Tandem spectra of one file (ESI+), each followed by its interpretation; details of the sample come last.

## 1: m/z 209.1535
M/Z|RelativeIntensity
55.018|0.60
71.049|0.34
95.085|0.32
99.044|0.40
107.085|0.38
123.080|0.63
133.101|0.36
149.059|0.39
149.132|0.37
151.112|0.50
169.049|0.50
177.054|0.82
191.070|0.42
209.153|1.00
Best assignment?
Likely formula C13H20O2 ([M+H]+, ion C13H21O2+). Confidence 0.86. Retention 6.6 min.
Peak assignments: 55.018: C3H3O+; 71.049: C4H7O+; 95.085: C7H11+; 99.044: C5H7O2+; 107.085: C8H11+; 123.080: C8H11O+ (C5H10O lost); 133.101: C10H13+ (C3H8O2 lost); 149.132: C11H17+ (C2H4O2 lost); 151.112: C10H15O+ (C3H6O lost); 209.153: precursor

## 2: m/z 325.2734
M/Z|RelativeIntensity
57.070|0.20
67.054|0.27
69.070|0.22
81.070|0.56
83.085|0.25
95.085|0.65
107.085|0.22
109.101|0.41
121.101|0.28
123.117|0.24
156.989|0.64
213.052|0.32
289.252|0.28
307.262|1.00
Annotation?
Likely formula C20H36O3 ([M+H]+, ion C20H37O3+). Confidence 0.75. Retention 6.5 min.
Peak assignments: 57.070: C4H9+; 67.054: C5H7+; 69.070: C5H9+; 81.070: C6H9+; 83.085: C6H11+; 95.085: C7H11+; 107.085: C8H11+; 109.101: C8H13+; 121.101: C9H13+; 123.117: C9H15+; 289.252: C20H33O+ (2 H2O lost); 307.262: C20H35O2+ (H2O lost)

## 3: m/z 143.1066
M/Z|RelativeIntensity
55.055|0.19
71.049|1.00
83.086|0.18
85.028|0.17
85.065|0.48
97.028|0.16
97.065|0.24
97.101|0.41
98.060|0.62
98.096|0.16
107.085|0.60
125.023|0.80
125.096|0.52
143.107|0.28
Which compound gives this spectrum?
Losses from the precursor: 2 H2O to 107.085, CH2O2 to 97.101, C2H6O to 97.065, C2H4O2 to 83.086. By mass alone: 98.096 C6H12N+, 98.060 C5H8NO+, 97.101 C7H13+, 97.065 C6H9O+, 85.065 C5H9O+, 85.028 C4H5O2+, 83.086 C6H11+, 71.049 C4H7O+, 55.055 C4H7+. Retention 6.5 min.

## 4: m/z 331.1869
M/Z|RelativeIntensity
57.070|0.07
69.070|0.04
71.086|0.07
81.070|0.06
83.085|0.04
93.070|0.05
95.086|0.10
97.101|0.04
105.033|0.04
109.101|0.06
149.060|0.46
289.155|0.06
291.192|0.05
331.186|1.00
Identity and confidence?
Tentatively 2-(2-heptoxyethoxy)ethyl benzoate, CCCCCCCOCCOCCOC(=O)c1ccccc1 (C18H28O4, [M+Na]+). A better scan would help confirm this. Confidence 0.57. Retention 6.4 min.
Peak assignments: 57.070: C4H9+; 69.070: C5H9+; 71.086: C5H11+; 81.070: C6H9+; 83.085: C6H11+; 93.070: C7H9+; 95.086: C7H11+; 97.101: C7H13+; 105.033: C7H5O+; 109.101: C8H13+; 149.060: C9H9O2+; 331.186: precursor
Ranked candidates for C18H28O4 [M+Na]+: 2-(2-heptoxyethoxy)ethyl benzoate, CCCCCCCOCCOCCOC(=O)c1ccccc1, p=0.57; not listed, p=0.43

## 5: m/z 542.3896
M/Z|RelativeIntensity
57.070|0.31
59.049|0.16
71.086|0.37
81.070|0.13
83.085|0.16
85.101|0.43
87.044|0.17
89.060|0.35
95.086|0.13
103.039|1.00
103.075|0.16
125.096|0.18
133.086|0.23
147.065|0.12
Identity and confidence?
Tentatively CCCCCCCCCCOCCOCCOCCOCCOCCOCCOCCOCC(=O)O or a related isomer (C26H52O10, [M+NH4]+). Class: Carboxylic acids and derivatives. Confidence 0.58. Retention 6.3 min.
Peak assignments: 57.070: C4H9+; 59.049: C3H7O+; 71.086: C5H11+; 81.070: C6H9+; 83.085: C6H11+; 85.101: C6H13+; 87.044: C4H7O2+; 89.060: C4H9O2+; 95.086: C7H11+; 103.039: C4H7O3+; 103.075: C5H11O2+; 133.086: C6H13O3+; 147.065: C6H11O4+
Ranked candidates for C26H52O10 [M+NH4]+: CCCCCCCCCCOCCOCCOCCOCCOCCOCCOCCOCC(=O)O, p=0.58; not listed, p=0.42

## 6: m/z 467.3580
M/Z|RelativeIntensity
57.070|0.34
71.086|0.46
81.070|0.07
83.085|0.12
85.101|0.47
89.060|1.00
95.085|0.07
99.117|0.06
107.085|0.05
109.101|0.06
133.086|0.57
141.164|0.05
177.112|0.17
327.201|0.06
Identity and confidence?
Tentatively CCCCCCCCCCOCCOCCOCCOCCOCCOCCOCCO or a related isomer (C24H50O8, [M+H]+). Class: Organooxygen compounds. Confidence 0.54. Retention 6.3 min.
Peak assignments: 57.070: C4H9+; 71.086: C5H11+; 81.070: C6H9+; 83.085: C6H11+; 85.101: C6H13+; 89.060: C4H9O2+; 95.085: C7H11+; 99.117: C7H15+; 107.085: C8H11+; 109.101: C8H13+; 133.086: C6H13O3+; 141.164: C10H21+; 177.112: C8H17O4+; 327.201: C14H31O8+
Ranked candidates for C24H50O8 [M+H]+: CCCCCCCCCCOCCOCCOCCOCCOCCOCCOCCO, p=0.54; not listed, p=0.46

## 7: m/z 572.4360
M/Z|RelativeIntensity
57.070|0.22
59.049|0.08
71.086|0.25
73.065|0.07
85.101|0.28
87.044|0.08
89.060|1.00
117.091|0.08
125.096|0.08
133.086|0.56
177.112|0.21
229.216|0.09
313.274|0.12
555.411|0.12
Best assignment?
Tentatively CCCCCCCCCCOCCOCCOCCOCCOCCOCCOCCOCCOCCO or a related isomer (C28H58O10, [M+NH4]+). Class: Organooxygen compounds. Confidence 0.52. Retention 6.5 min.
Peak assignments: 57.070: C4H9+; 59.049: C3H7O+; 71.086: C5H11+; 73.065: C4H9O+; 85.101: C6H13+; 87.044: C4H7O2+; 89.060: C4H9O2+; 117.091: C6H13O2+; 133.086: C6H13O3+; 177.112: C8H17O4+; 229.216: C14H29O2+; 313.274: C19H37O3+; 555.411: C28H59O10+ (NH3 lost)
Ranked candidates for C28H58O10 [M+NH4]+: CCCCCCCCCCOCCOCCOCCOCCOCCOCCOCCOCCOCCO, p=0.52; CC(C)CCCCCCCOCCOCCOCCOCCOCCOCCOCCOCCOCCO, p=0.04; not listed, p=0.44

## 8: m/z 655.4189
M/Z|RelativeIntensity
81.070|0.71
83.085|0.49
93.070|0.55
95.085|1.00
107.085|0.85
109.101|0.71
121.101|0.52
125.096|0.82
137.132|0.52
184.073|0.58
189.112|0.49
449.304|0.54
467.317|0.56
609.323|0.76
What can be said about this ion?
By mass alone: 137.132 C10H17+, 121.101 C9H13+, 109.101 C8H13+, 107.085 C8H11+, 95.085 C7H11+, 93.070 C7H9+, 83.085 C6H11+, 81.070 C6H9+. Retention 6.6 min.

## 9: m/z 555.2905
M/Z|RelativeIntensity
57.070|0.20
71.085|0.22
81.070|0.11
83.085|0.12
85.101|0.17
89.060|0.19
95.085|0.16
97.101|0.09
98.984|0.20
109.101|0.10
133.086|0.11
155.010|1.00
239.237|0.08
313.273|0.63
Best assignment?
Probably LPI 16:0, C25H49O12P, as [M+H-H2O]+. Confidence 0.81. Retention 6.3 min.
Peak assignments: 57.070: C4H9+; 71.085: C5H11+; 81.070: C6H9+; 83.085: C6H11+; 85.101: C6H13+; 89.060: C4H9O2+; 95.085: C7H11+; 97.101: C7H13+; 98.984: H4O4P+; 109.101: C8H13+; 133.086: C6H13O3+; 155.010: C3H8O5P+; 239.237: C16H31O+; 313.273: C19H37O3+

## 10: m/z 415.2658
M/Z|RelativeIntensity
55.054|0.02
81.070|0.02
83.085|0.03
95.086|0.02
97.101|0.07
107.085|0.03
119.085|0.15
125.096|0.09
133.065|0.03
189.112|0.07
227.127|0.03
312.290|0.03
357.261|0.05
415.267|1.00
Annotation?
Tentatively 2-[2-[2-[2-(2-decoxyethoxy)ethoxy]ethoxy]ethoxy]acetic acid, CCCCCCCCCCOCCOCCOCCOCCOCC(=O)O or a related isomer (C20H40O7, [M+Na]+). Class: Carboxylic acids and derivatives. This ion alone may not settle the call. Confidence 0.67. Retention 6.3 min.
Peak assignments: 55.054: C4H7+; 81.070: C6H9+; 83.085: C6H11+; 95.086: C7H11+; 97.101: C7H13+; 107.085: C8H11+; 119.085: C9H11+; 133.065: C9H9O+; 189.112: C9H17O4+; 227.127: C12H19O4+; 357.261: C18H38NaO5+ (C2H2O2 lost); 415.267: precursor

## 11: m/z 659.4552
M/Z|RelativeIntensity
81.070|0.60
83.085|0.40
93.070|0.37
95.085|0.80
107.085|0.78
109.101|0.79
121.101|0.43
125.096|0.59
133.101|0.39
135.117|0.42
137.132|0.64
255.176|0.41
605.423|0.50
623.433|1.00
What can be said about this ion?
Losses from the precursor: 2 H2O to 623.433, 3 H2O to 605.423. By mass alone: 137.132 C10H17+, 135.117 C10H15+, 133.101 C10H13+, 121.101 C9H13+, 109.101 C8H13+, 107.085 C8H11+, 95.085 C7H11+, 93.070 C7H9+, 83.085 C6H11+, 81.070 C6H9+. Retention 6.6 min.

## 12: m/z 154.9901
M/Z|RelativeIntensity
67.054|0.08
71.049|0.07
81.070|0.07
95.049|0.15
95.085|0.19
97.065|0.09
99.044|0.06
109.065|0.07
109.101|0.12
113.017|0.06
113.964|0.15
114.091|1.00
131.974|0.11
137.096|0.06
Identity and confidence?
Unknown. Retention 6.4 min.

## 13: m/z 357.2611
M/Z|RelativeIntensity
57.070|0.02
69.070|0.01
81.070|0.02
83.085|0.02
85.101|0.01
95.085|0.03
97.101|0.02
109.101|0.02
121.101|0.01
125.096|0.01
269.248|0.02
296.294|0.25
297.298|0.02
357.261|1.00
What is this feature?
Tentative composition C18H38NaO5+. Retention 6.5 min.

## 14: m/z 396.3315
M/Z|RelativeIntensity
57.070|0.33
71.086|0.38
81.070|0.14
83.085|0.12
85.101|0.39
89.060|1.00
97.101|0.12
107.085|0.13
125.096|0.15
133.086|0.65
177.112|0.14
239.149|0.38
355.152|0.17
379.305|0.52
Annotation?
Tentatively 2-[2-[2-[2-(2-decoxyethoxy)ethoxy]ethoxy]ethoxy]ethanol, CCCCCCCCCCOCCOCCOCCOCCOCCO or a related isomer (C20H42O6, [M+NH4]+). Class: Organooxygen compounds. Confidence 0.51. Retention 6.4 min.
Peak assignments: 57.070: C4H9+; 71.086: C5H11+; 81.070: C6H9+; 83.085: C6H11+; 85.101: C6H13+; 89.060: C4H9O2+; 97.101: C7H13+; 107.085: C8H11+; 133.086: C6H13O3+; 177.112: C8H17O4+; 239.149: C10H23O6+; 379.305: C20H43O6+ (NH3 lost)
Ranked candidates for C20H42O6 [M+NH4]+: 2-[2-[2-[2-(2-decoxyethoxy)ethoxy]ethoxy]ethoxy]ethanol, CCCCCCCCCCOCCOCCOCCOCCOCCO, p=0.42; CCCCCCC(C)CCOCCOCCOCCOCCOCCO, p=0.03; not listed, p=0.55

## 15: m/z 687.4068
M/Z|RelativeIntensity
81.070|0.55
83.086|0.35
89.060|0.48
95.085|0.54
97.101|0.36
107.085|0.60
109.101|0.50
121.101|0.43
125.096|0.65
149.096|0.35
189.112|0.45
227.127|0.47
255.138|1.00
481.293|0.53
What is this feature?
Tentative composition C35H55N6O8+. This spectrum alone may not be enough to confirm it. Confidence 0.52. Retention 6.5 min.
Peak assignments: 81.070: C6H9+; 83.086: C6H11+; 95.085: C7H11+; 97.101: C7H13+; 107.085: C8H11+; 109.101: C8H13+; 121.101: C9H13+; 149.096: C10H13O+; 189.112: C9H17O4+; 255.138: C17H19O2+

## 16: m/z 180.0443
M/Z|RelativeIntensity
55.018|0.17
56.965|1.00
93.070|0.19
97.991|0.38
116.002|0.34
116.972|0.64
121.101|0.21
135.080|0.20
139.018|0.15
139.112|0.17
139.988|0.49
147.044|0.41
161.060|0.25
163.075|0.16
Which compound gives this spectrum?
By mass alone: 55.018 C3H3O+. Retention 6.3 min.

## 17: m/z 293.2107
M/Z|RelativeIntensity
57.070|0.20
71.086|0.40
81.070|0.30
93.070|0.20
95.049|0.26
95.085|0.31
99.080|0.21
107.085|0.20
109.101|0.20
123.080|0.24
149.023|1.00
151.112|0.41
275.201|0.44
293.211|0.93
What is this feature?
Ion formula C18H29O3+; adduct and structure open. Confidence 1.00. Retention 6.6 min.
Peak assignments: 57.070: C4H9+; 71.086: C5H11+; 81.070: C6H9+; 93.070: C7H9+; 95.049: C6H7O+; 95.085: C7H11+; 99.080: C6H11O+; 107.085: C8H11+; 109.101: C8H13+; 123.080: C8H11O+; 151.112: C10H15O+; 275.201: C18H27O2+ (H2O lost); 293.211: precursor

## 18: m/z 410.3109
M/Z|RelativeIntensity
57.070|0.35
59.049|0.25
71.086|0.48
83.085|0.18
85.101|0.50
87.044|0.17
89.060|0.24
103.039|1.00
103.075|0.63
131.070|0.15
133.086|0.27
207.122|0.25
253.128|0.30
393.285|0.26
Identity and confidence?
Likely 2-[2-[2-[2-(2-decoxyethoxy)ethoxy]ethoxy]ethoxy]acetic acid, CCCCCCCCCCOCCOCCOCCOCCOCC(=O)O or a close isomer (C20H40O7, [M+NH4]+). Class: Carboxylic acids and derivatives. Confidence 0.70. Retention 6.3 min.
Peak assignments: 57.070: C4H9+; 59.049: C3H7O+; 71.086: C5H11+; 83.085: C6H11+; 85.101: C6H13+; 87.044: C4H7O2+; 89.060: C4H9O2+; 103.039: C4H7O3+; 103.075: C5H11O2+; 131.070: C6H11O3+; 133.086: C6H13O3+; 207.122: C9H19O5+; 253.128: C10H21O7+; 393.285: C20H41O7+ (NH3 lost)
Ranked candidates for C20H40O7 [M+NH4]+: 2-[2-[2-[2-(2-decoxyethoxy)ethoxy]ethoxy]ethoxy]acetic acid, CCCCCCCCCCOCCOCCOCCOCCOCC(=O)O, p=0.70; not listed, p=0.30

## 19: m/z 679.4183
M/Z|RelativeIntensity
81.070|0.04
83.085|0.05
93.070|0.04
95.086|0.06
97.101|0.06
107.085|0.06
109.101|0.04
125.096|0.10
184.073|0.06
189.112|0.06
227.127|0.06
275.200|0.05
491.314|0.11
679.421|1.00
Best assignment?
Formula candidates: C41H59O8+ 0.21. By mass alone: 109.101 C8H13+, 107.085 C8H11+, 97.101 C7H13+, 95.086 C7H11+, 93.070 C7H9+, 83.085 C6H11+, 81.070 C6H9+. Retention 6.4 min.

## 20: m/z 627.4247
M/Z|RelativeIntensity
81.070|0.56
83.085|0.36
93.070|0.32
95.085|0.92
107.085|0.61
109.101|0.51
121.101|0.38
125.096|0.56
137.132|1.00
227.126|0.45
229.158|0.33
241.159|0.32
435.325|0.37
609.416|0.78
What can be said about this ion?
Tentative composition C38H59O7+. A better scan would help confirm this. Confidence 0.81. Retention 6.3 min.
Peak assignments: 81.070: C6H9+; 83.085: C6H11+; 93.070: C7H9+; 95.085: C7H11+; 107.085: C8H11+; 109.101: C8H13+; 121.101: C9H13+; 137.132: C10H17+; 229.158: C16H21O+; 241.159: C17H21O+; 435.325: C30H43O2+; 609.416: C38H57O6+ (H2O lost)

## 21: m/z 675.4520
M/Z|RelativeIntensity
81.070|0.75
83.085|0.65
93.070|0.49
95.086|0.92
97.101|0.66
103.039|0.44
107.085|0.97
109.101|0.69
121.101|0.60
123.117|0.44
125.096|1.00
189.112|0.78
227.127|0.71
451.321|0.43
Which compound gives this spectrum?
By mass alone: 123.117 C9H15+, 121.101 C9H13+, 109.101 C8H13+, 107.085 C8H11+, 103.039 C4H7O3+, 97.101 C7H13+, 95.086 C7H11+, 93.070 C7H9+, 83.085 C6H11+, 81.070 C6H9+. Retention 6.4 min.

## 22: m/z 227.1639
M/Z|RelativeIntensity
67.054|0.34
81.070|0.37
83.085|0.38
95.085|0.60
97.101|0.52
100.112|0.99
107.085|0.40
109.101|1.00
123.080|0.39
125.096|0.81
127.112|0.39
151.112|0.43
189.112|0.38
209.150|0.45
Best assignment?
Likely formula C13H22O3 ([M+H]+, ion C13H23O3+). Confidence 0.81. Retention 6.4 min.
Peak assignments: 67.054: C5H7+; 81.070: C6H9+; 83.085: C6H11+; 95.085: C7H11+; 97.101: C7H13+; 107.085: C8H11+; 109.101: C8H13+; 123.080: C8H11O+; 127.112: C8H15O+; 151.112: C10H15O+ (C3H8O2 lost)

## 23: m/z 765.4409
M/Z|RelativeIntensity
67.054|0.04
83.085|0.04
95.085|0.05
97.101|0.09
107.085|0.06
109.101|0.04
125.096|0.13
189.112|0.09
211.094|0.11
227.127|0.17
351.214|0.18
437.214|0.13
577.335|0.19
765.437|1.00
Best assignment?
Likely formula C39H66O13 ([M+Na]+, ion C39H66NaO13+). Confidence 0.81. Retention 6.4 min.
Peak assignments: 67.054: C5H7+; 83.085: C6H11+; 95.085: C7H11+; 97.101: C7H13+; 107.085: C8H11+; 109.101: C8H13+; 189.112: C9H17O4+; 211.094: C9H16NaO4+; 227.127: C12H19O4+; 351.214: C18H32NaO5+; 437.214: C21H34NaO8+; 765.437: precursor

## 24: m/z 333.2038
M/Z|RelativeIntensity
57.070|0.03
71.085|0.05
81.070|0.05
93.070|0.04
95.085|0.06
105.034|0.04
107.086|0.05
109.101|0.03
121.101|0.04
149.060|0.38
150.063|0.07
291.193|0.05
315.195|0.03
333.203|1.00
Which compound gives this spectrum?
Tentative composition C18H30NaO4+. This ion alone may not settle the call. Confidence 0.82. Retention 6.4 min.
Peak assignments: 57.070: C4H9+; 71.085: C5H11+; 81.070: C6H9+; 93.070: C7H9+; 95.085: C7H11+; 105.034: C7H5O+; 107.086: C8H11+; 109.101: C8H13+; 121.101: C9H13+; 149.060: C9H9O2+; 291.193: C16H28NaO3+ (C2H2O lost); 333.203: precursor

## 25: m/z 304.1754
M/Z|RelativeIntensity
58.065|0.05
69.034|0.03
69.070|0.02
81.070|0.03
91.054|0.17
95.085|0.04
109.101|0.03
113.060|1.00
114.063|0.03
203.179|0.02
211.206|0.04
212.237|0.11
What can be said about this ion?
Tentatively C=C(C)C(=O)OCCOCCOCCOC(=O)C(=C)C or a related isomer (C14H22O6, [M+NH4]+). Class: Carboxylic acids and derivatives. Confidence 0.52. Retention 6.5 min.
Peak assignments: 91.054: C7H7+; 95.085: C7H11+; 113.060: C6H9O2+
Ranked candidates for C14H22O6 [M+NH4]+: C=C(C)C(=O)OCCOCCOCCOC(=O)C(=C)C, p=0.46; not listed, p=0.54

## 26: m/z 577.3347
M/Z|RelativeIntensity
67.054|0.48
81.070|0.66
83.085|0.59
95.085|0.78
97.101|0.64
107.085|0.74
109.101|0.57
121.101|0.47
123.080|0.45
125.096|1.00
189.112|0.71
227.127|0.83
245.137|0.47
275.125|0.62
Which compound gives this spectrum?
Likely formula C30H50O9 ([M+Na]+, ion C30H50NaO9+). A better scan would help confirm this. Confidence 0.71. Retention 6.6 min.
Peak assignments: 67.054: C5H7+; 81.070: C6H9+; 83.085: C6H11+; 95.085: C7H11+; 97.101: C7H13+; 107.085: C8H11+; 109.101: C8H13+; 121.101: C9H13+; 123.080: C8H11O+; 189.112: C9H17O4+; 227.127: C12H19O4+; 245.137: C12H21O5+; 275.125: C14H20NaO4+

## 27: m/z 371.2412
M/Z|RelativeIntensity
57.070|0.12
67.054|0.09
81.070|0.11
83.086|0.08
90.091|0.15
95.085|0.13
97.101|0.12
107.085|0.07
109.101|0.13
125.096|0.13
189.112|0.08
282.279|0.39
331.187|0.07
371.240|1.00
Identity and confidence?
Tentative composition C20H35O6+. Possibly formed in the source. Confidence 0.68. Retention 6.4 min.
Peak assignments: 57.070: C4H9+; 67.054: C5H7+; 81.070: C6H9+; 83.086: C6H11+; 95.085: C7H11+; 97.101: C7H13+; 107.085: C8H11+; 109.101: C8H13+; 189.112: C9H17O4+; 371.240: precursor

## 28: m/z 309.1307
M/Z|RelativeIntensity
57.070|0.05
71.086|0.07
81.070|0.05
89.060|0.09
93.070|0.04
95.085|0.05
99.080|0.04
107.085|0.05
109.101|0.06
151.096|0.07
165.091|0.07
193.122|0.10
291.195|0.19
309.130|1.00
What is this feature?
Likely formula C14H22O6 ([M+Na]+, ion C14H22NaO6+). This ion alone may not settle the call. Confidence 0.74. Retention 6.5 min.
Peak assignments: 57.070: C4H9+; 71.086: C5H11+; 81.070: C6H9+; 89.060: C4H9O2+; 93.070: C7H9+; 95.085: C7H11+; 99.080: C6H11O+; 107.085: C8H11+; 109.101: C8H13+; 151.096: C6H15O4+; 165.091: C10H13O2+; 193.122: C12H17O2+; 309.130: precursor

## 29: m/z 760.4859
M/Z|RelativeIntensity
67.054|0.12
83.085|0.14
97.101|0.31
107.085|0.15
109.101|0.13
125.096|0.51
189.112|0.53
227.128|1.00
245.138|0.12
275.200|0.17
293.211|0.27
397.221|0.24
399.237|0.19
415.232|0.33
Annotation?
Likely formula C39H66O13 ([M+NH4]+, ion C39H70NO13+). Confidence 0.88. Retention 6.4 min.
Peak assignments: 67.054: C5H7+; 83.085: C6H11+; 97.101: C7H13+; 107.085: C8H11+; 109.101: C8H13+; 189.112: C9H17O4+; 227.128: C12H19O4+; 245.138: C12H21O5+; 275.200: C18H27O2+; 293.211: C18H29O3+; 397.221: C21H33O7+; 399.237: C21H35O7+; 415.232: C21H35O8+

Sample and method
Source given for the study: built environment
MS platform: Q Exactive
Sample metadata: surface location: buildingMap; method: C18 positive ESI Q Exactive Plus; setting: teaching building; extract: 50% ethanol; material: plastic surface swab
Dataset: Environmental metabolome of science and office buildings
Tags: built environment
Accession: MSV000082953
